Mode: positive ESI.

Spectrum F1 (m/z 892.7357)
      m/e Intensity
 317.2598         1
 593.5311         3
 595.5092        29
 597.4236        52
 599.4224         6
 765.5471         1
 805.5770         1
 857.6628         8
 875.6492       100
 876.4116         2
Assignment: Ion formula probably C57H98NO6+. Some main peaks are unassigned, so the spectrum may be mixed. Elutes at 1548 s.

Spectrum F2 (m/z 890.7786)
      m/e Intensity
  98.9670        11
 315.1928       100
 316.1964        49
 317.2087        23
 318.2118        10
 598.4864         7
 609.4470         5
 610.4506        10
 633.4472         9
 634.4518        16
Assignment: Composition C55H104NO7+; not identified further. A better scan would help confirm this. Elutes at 1541 s.

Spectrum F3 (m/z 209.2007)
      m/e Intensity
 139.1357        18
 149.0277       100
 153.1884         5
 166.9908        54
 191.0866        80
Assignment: Composition C13H25N2+; not identified further. A better scan would help confirm this. Some main peaks are unassigned, so the spectrum may be mixed. Elutes at 1526 s.

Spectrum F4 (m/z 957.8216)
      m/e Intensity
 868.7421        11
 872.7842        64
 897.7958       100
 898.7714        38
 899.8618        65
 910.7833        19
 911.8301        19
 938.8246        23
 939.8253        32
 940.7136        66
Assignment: Ion formula probably C59H109N2O7+. Another ion of the same compound would help confirm this. Elutes at 1546 s.

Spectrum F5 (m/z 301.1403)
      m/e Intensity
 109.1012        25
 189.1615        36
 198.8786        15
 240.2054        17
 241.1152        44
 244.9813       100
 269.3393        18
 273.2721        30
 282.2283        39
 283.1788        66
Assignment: Ion formula probably C16H22NaO4+. A better scan would help confirm this. Elutes at 1541 s.

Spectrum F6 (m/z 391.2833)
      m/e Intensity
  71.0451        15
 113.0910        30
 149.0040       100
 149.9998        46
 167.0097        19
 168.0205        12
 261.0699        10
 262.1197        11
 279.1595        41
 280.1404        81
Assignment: Ion formula probably C24H39O4+. Some main peaks are unassigned, so the spectrum may be mixed. Elutes at 1557 s.

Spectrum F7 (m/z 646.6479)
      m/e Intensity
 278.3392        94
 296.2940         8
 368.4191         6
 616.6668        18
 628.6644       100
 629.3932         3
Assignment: Composition C43H84NO2+; not identified further. A better scan would help confirm this. Some main peaks are unassigned, so the spectrum may be mixed. Elutes at 1522 s.

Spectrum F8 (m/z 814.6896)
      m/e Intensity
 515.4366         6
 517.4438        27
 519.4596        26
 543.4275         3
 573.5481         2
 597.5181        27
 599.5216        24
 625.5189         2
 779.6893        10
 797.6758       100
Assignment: Composition C51H92NO6+; not identified further. Some main peaks are unassigned, so the spectrum may be mixed. Elutes at 1531 s.

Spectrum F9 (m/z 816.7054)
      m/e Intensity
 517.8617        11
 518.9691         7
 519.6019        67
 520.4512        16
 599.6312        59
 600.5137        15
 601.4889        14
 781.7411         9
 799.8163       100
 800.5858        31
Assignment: Ion formula probably C51H94NO6+. Some main peaks are unassigned, so the spectrum may be mixed. Elutes at 1560 s.

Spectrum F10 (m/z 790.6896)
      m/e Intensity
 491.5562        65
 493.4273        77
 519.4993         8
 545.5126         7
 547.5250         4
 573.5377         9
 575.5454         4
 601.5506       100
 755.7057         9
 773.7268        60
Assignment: Composition C49H92NO6+; not identified further. Elutes at 1555 s.

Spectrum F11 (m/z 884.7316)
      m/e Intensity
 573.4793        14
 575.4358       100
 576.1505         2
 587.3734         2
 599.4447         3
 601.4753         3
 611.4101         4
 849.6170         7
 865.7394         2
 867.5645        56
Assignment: Ion formula probably C55H98NO7+. Another ion of the same compound would help confirm this. Elutes at 1544 s.

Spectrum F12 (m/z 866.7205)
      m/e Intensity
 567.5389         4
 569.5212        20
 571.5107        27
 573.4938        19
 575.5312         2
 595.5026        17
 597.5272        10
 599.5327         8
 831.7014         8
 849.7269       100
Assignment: Composition C55H96NO6+; not identified further. A better scan would help confirm this. Elutes at 1548 s.

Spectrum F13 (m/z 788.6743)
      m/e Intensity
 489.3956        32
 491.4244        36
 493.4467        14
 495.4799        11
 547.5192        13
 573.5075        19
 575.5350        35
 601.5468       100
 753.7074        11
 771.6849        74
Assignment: Ion formula probably C49H90NO6+. Elutes at 1538 s.

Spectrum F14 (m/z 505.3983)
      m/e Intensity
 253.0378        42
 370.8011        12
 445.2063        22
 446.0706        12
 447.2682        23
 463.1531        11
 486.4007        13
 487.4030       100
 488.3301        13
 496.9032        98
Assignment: Ion formula probably C30H53N2O4+. A better scan would help confirm this. Some main peaks are unassigned, so the spectrum may be mixed. Elutes at 1533 s.

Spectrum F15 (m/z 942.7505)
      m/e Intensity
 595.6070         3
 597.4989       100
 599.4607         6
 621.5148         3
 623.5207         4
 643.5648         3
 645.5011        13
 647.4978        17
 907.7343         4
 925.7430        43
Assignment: Ion formula probably C61H100NO6+. A better scan would help confirm this. Elutes at 1553 s.

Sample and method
Species: Homo sapiens
Study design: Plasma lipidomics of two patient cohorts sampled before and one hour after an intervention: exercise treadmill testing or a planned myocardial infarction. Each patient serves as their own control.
Material: plasma
Method: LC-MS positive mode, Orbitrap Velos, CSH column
Extract: modified Folch chloroform/methanol
Study: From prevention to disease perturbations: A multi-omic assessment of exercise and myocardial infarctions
